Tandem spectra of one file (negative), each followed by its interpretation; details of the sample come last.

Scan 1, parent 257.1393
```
59.0139 → 26 C2H3O2-;
64.9315 → 21;
71.0336 → 21;
87.0086 → 26 C3H3O3-;
113.0614 → 27 C6H9O2-;
153.0929 → 32 C9H13O2-;
197.0824 → 34 C10H13O4- loss of C3H8O;
213.1136 → 29 C11H17O4- loss of C2H4O;
215.2230 → 26;
257.1401 → 100 precursor
```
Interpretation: Ion formula probably C13H21O5-. The spectrum may be mixed. It comes off at 938 s. Energy setting: 30.

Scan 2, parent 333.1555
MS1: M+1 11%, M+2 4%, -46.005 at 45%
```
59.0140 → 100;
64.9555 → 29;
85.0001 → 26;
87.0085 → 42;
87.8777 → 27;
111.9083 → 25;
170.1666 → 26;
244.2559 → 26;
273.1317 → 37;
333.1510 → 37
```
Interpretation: Composition C15H25O8-; not identified further. This scan alone may not settle the call. It comes off at 938 s. Energy setting: 30.

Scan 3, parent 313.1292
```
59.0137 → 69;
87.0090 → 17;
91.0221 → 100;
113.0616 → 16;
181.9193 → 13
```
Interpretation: Ion formula probably C15H21O7-. This scan alone may not settle the call. The spectrum may be mixed. It comes off at 938 s. Energy setting: 30.

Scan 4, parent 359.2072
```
59.0139 → 100 C2H3O2-;
87.0085 → 17 C3H3O3-;
113.0614 → 11 C6H9O2-;
147.1018 → 10 C7H15O3-;
262.2791 → 15
```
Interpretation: Ion formula probably C18H31O7-. The spectrum may be mixed. It comes off at 939 s. Energy setting: 30.

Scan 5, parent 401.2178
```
59.0138 → 100 C2H3O2-;
74.3134 → 20;
86.5149 → 18;
120.8239 → 19;
169.0602 → 21;
380.4314 → 19
```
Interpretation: Ion formula probably C20H33O8-. The spectrum may be mixed. It comes off at 939 s. Energy setting: 30.

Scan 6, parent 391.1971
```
56.0449 → 17;
59.0138 → 100 C2H3O2-;
87.0089 → 29 C3H3O3-;
259.1370 → 20
```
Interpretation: Composition C18H31O9-; not identified further. This scan alone may not settle the call. The spectrum may be mixed. It comes off at 939 s. Energy setting: 30.

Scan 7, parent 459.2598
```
59.0138 → 100 C2H3O2-;
61.6540 → 21;
235.7169 → 23
```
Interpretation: Ion formula probably C23H39O9-. This scan alone may not settle the call. The spectrum may be mixed. It comes off at 939 s. Energy setting: 30.

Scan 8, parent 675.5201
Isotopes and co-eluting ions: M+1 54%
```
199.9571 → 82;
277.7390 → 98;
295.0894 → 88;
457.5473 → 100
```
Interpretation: Likely inorganic or metal-containing ion. It comes off at 939 s. Energy setting: 30.

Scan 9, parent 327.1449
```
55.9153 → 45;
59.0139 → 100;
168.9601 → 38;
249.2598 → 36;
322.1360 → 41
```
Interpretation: Ion formula probably C16H23O7-. This scan alone may not settle the call. The spectrum may be mixed. It comes off at 939 s. Energy setting: 30.

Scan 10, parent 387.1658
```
59.0138 → 100 C2H3O2-;
143.0708 → 24 C7H11O3-;
176.7365 → 19;
338.6070 → 24
```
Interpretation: Ion formula probably C18H27O9-. The spectrum may be mixed. It comes off at 939 s. Energy setting: 30.

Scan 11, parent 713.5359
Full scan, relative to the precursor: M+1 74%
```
267.1950 → 2;
267.2330 → 100 C17H31O2-;
268.2374 → 7;
269.2492 → 5 C17H33O2-;
281.2488 → 20 C18H33O2-;
446.3058 → 4;
464.3149 → 9
```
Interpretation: Ion formula probably C44H73O7-. This scan alone may not settle the call. It comes off at 939 s. Energy setting: 30.

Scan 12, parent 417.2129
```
51.2839 → 11;
54.9053 → 11;
55.7474 → 12;
59.0138 → 100 C2H3O2-;
70.6929 → 13;
85.8196 → 11;
101.1420 → 11;
190.7184 → 11
```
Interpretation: Composition C20H33O9-; not identified further. This scan alone may not settle the call. The spectrum may be mixed. It comes off at 940 s. Energy setting: 30.

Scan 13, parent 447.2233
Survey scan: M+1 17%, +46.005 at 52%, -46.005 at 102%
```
57.0345 → 31 C3H5O-;
59.0139 → 100 C2H3O2-;
97.0666 → 33 C6H9O-;
143.0717 → 28 C7H11O3-;
240.1161 → 33 C16H16O2-•;
377.8322 → 33
```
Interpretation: Ion formula probably C21H35O10-. It comes off at 940 s. Energy setting: 30.

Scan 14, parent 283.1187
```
57.0344 → 70 C3H5O-;
59.0138 → 99 C2H3O2-;
83.0499 → 78 C5H7O-;
239.1658 → 100
```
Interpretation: Ion formula probably C14H19O6-. This scan alone may not settle the call. The spectrum may be mixed. It comes off at 940 s. Energy setting: 30.

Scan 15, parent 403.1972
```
58.0493 → 17;
59.0139 → 100 C2H3O2-;
65.9494 → 18;
73.0297 → 17 C3H5O2-;
82.0419 → 16;
113.0611 → 35 C6H9O2-;
209.8919 → 20
```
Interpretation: Composition C19H31O9-; not identified further. This scan alone may not settle the call. The spectrum may be mixed. It comes off at 940 s. Energy setting: 30.

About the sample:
Sample origin: Caenorhabditis elegans
MS platform: Thermo Orbitrap ID-X Tribrid
Sample metadata: material: whole worms (day 1 adults); method: negative mode lipidomics, C18; time: day 1 adult; medium: NGM plates with OP50, 51 mM NaCl; genotype: wild type; chromatography: Reversed phase; Thermo Accucore Vanquish C18+ UHPLC (100 x 2.1mm, 1.5um)
Title: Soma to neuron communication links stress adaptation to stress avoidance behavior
